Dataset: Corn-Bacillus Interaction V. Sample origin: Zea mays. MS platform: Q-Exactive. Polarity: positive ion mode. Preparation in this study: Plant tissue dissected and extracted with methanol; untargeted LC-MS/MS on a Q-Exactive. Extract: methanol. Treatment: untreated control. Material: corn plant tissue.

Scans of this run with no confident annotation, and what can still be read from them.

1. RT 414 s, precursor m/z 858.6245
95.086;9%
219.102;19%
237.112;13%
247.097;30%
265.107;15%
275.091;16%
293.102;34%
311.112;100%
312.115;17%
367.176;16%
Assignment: Low-mass fragments fit 95.086 C7H11+. No confident formula. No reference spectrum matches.

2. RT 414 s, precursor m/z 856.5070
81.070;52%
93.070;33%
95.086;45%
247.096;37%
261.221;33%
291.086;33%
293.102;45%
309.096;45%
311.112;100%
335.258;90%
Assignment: Low-mass fragments fit 95.086 C7H11+, 93.070 C7H9+, 81.070 C6H9+. No confident formula. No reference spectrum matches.

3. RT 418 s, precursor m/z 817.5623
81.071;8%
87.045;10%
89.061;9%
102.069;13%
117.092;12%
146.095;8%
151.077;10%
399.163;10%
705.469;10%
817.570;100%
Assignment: Low-mass fragments fit 89.061 C4H9O2+, 87.045 C4H7O2+, 81.071 C6H9+. No confident formula. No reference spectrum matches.

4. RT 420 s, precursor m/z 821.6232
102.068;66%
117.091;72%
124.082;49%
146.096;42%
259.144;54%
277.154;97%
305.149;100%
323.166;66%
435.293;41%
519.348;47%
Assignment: Low-mass fragments fit 146.096 C10H12N+. No confident formula. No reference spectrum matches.

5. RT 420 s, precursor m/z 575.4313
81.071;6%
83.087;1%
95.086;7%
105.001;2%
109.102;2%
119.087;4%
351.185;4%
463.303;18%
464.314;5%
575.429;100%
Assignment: Candidate ion formulas, none certain: C35H59O6+ 0.58. The first would be C35H58O6 as [M+H]+. Under C35H59O6+: assigned ions: 463.303 C27H43O6+, 119.087 C9H11+, 109.102 C8H13+, 95.086 C7H11+, 83.087 C6H11+, 81.071 C6H9+. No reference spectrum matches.
